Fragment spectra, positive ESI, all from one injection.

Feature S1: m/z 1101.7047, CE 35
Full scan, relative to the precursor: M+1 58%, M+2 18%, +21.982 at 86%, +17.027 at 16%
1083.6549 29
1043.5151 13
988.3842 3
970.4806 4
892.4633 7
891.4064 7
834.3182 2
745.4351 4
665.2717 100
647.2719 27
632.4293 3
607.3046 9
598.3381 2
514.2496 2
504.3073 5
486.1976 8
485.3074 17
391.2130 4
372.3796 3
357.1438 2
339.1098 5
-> [M+H]+ of C60H92N8O11; a weak lead is Aureobasidin A, CCC(C)C1NC(=O)C2CCCN2C(=O)C(Cc2ccccc2)N(C)C(=O)C(Cc2ccccc2)NC(=O)C(C(C)C)N(C)C(=O)C(C(C)CC)OC(=O)C(C(C)(C)O)N(C)C(=O)C(CC(C)C)NC(=O)C(C(C)C)N(C)C1=O or something close to it. A better scan would help confirm this. Retention time: 2.9 min.
Chance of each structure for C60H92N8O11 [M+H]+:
Aureobasidin A, CCC(C)C1NC(=O)C2CCCN2C(=O)C(Cc2ccccc2)N(C)C(=O)C(Cc2ccccc2)NC(=O)C(C(C)C)N(C)C(=O)C(C(C)CC)OC(=O)C(C(C)(C)O)N(C)C(=O)C(CC(C)C)NC(=O)C(C(C)C)N(C)C1=O 0.52
other 0.48

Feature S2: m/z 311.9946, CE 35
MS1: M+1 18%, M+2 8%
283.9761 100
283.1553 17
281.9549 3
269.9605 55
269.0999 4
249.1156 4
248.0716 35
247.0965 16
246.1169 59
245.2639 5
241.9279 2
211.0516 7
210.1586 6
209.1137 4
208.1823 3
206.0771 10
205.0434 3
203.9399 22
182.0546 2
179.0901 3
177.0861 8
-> Likely inorganic or metal-containing ion. A better scan would help confirm this. Retention time: 2.9 min.

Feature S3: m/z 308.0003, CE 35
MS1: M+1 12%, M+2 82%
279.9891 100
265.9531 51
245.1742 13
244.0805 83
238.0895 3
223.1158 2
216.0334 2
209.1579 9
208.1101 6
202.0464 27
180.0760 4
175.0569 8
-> Likely inorganic or metal-containing ion. A better scan would help confirm this. Retention time: 3.0 min.

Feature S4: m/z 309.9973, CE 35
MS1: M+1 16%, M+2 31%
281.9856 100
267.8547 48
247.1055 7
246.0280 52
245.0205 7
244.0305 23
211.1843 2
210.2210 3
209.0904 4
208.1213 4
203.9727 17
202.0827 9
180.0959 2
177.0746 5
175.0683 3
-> Likely inorganic or metal-containing ion. A better scan would help confirm this. Retention time: 3.0 min.

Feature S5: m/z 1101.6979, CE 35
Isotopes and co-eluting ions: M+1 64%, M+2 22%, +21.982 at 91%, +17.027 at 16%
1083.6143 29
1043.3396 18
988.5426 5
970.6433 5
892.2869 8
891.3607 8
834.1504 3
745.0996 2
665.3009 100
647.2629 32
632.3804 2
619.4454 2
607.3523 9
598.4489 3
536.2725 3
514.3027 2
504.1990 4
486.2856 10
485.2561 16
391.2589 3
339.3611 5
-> [M+H]+ of C60H92N8O11; a weak lead is Aureobasidin A, CCC(C)C1NC(=O)C2CCCN2C(=O)C(Cc2ccccc2)N(C)C(=O)C(Cc2ccccc2)NC(=O)C(C(C)C)N(C)C(=O)C(C(C)CC)OC(=O)C(C(C)(C)O)N(C)C(=O)C(CC(C)C)NC(=O)C(C(C)C)N(C)C1=O or something close to it. Retention time: 3.0 min.
Chance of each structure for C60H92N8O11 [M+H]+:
Aureobasidin A, CCC(C)C1NC(=O)C2CCCN2C(=O)C(Cc2ccccc2)N(C)C(=O)C(Cc2ccccc2)NC(=O)C(C(C)C)N(C)C(=O)C(C(C)CC)OC(=O)C(C(C)(C)O)N(C)C(=O)C(CC(C)C)NC(=O)C(C(C)C)N(C)C1=O 0.62
other 0.38
Peak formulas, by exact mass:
339.3611: C23H47O+

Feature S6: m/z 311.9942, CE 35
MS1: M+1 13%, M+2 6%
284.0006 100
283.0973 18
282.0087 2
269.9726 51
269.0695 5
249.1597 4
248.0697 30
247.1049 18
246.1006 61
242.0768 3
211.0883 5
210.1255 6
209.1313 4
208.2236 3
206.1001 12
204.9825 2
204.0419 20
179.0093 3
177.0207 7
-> Likely inorganic or metal-containing ion. A better scan would help confirm this. Retention time: 3.0 min.

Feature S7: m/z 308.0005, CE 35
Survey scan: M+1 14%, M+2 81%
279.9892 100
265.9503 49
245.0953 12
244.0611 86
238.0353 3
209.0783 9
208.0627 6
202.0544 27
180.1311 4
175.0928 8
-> Likely inorganic or metal-containing ion. A better scan would help confirm this. Retention time: 3.0 min.

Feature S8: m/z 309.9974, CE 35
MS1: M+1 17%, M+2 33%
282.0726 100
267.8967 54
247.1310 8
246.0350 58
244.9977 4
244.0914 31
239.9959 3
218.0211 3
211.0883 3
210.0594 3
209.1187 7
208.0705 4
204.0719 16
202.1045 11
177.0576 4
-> Likely inorganic or metal-containing ion. A better scan would help confirm this. Retention time: 3.0 min.

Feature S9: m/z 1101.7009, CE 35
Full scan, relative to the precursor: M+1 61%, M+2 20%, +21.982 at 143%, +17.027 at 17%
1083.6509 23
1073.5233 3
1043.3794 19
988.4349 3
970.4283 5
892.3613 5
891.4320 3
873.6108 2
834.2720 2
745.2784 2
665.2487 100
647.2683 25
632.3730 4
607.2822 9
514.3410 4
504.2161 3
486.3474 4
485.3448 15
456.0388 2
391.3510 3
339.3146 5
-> [M+H]+ of C60H92N8O11; a weak lead is Aureobasidin A, CCC(C)C1NC(=O)C2CCCN2C(=O)C(Cc2ccccc2)N(C)C(=O)C(Cc2ccccc2)NC(=O)C(C(C)C)N(C)C(=O)C(C(C)CC)OC(=O)C(C(C)(C)O)N(C)C(=O)C(CC(C)C)NC(=O)C(C(C)C)N(C)C1=O or something close to it. A better scan would help confirm this. Retention time: 3.0 min.
Chance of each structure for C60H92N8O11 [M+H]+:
Aureobasidin A, CCC(C)C1NC(=O)C2CCCN2C(=O)C(Cc2ccccc2)N(C)C(=O)C(Cc2ccccc2)NC(=O)C(C(C)C)N(C)C(=O)C(C(C)CC)OC(=O)C(C(C)(C)O)N(C)C(=O)C(CC(C)C)NC(=O)C(C(C)C)N(C)C1=O 0.52
other 0.48
Peak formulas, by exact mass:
339.3146: C19H39N4O+
665.2487: C33H37N4O11+

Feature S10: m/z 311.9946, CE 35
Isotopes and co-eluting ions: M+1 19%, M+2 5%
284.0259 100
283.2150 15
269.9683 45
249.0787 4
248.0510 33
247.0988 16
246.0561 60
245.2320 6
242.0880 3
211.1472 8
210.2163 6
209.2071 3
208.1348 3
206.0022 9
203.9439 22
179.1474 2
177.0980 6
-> Likely inorganic or metal-containing ion. A better scan would help confirm this. Retention time: 3.0 min.

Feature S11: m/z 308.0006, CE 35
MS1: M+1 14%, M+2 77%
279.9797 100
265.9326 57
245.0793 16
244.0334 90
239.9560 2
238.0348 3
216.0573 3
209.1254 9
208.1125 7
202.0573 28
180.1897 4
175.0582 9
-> Likely inorganic or metal-containing ion. A better scan would help confirm this. Retention time: 3.0 min.

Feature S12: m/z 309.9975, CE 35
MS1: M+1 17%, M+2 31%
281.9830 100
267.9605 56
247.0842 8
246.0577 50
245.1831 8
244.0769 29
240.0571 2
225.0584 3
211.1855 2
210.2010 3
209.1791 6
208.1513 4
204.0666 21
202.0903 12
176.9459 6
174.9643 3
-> Likely inorganic or metal-containing ion. A better scan would help confirm this. Retention time: 3.0 min.

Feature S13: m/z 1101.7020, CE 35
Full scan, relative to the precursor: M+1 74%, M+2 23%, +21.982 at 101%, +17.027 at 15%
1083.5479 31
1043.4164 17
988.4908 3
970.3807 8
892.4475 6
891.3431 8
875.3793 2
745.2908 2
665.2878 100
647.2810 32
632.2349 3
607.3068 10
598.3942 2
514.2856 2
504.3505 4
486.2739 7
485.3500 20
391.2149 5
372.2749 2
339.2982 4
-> [M+H]+ of C60H92N8O11; a weak lead is Aureobasidin A, CCC(C)C1NC(=O)C2CCCN2C(=O)C(Cc2ccccc2)N(C)C(=O)C(Cc2ccccc2)NC(=O)C(C(C)C)N(C)C(=O)C(C(C)CC)OC(=O)C(C(C)(C)O)N(C)C(=O)C(CC(C)C)NC(=O)C(C(C)C)N(C)C1=O or something close to it. A better scan would help confirm this. Retention time: 3.0 min.
Chance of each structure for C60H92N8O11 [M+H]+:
Aureobasidin A, CCC(C)C1NC(=O)C2CCCN2C(=O)C(Cc2ccccc2)N(C)C(=O)C(Cc2ccccc2)NC(=O)C(C(C)C)N(C)C(=O)C(C(C)CC)OC(=O)C(C(C)(C)O)N(C)C(=O)C(CC(C)C)NC(=O)C(C(C)C)N(C)C1=O 0.52
CCC(C)C1OC(=O)C(C(C)(C)O)N(C)C(=O)C(CC(C)C)NC(=O)C(C(C)C)N(C)C(=O)C(CC(C)C)NC(=O)C2CCCN2C(=O)C(Cc2ccccc2)N(C)C(=O)C(Cc2ccccc2)NC(=O)C(C(C)C)N(C)C1=O 0.09
CCC(C)C1N=C(O)C2CCCN2C(=O)C(C(O)c2ccccc2)N(C)C(=O)C(Cc2ccccc2)N=C(O)C(C(C)C)N(C)C(=O)C(C(C)CC)OC(=O)C(C(C)C)N(C)C(=O)C(CC(C)C)N=C(O)C(C(C)C)N(C)C1=O 0.05
CCC(C)C1NC(=O)C2CCCN2C(=O)C(Cc2ccccc2)N(C)C(=O)C(Cc2ccccc2)NC(=O)C(C(C)C)N(C)C(=O)C(C(C)CC)OC(=O)C(C(O)CC)N(C)C(=O)C(CC(C)C)NC(=O)C(C(C)C)N(C)C1=O 0.04
CCC(C)C1NC(=O)C2CCCN2C(=O)C(Cc2ccccc2)N(C)C(=O)C(Cc2ccccc2)NC(=O)C(C(C)C)N(C)C(=O)C(C(C)CC)OC(=O)C(C(C)CO)N(C)C(=O)C(CC(C)C)NC(=O)C(C(C)C)N(C)C1=O 0.03
other 0.27

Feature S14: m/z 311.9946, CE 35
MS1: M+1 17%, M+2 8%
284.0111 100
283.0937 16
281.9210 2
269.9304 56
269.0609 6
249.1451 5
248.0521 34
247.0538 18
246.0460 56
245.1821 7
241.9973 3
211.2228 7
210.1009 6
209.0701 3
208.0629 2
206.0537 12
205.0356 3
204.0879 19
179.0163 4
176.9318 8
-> Likely inorganic or metal-containing ion. A better scan would help confirm this. Retention time: 3.0 min.

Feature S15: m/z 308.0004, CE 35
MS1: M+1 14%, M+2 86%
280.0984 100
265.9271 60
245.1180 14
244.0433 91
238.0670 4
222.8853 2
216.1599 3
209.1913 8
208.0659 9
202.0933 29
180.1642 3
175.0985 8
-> Likely inorganic or metal-containing ion. A better scan would help confirm this. Retention time: 3.1 min.

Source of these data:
Source given for the study: Brassica oleracea var. capitata
MS platform: LTQ-FT (Thermo Fisher Scientific)
Sample metadata: organism: Brassica oleracea var. capitata; cultivar: Kanpachi; tissue: leaf
Study: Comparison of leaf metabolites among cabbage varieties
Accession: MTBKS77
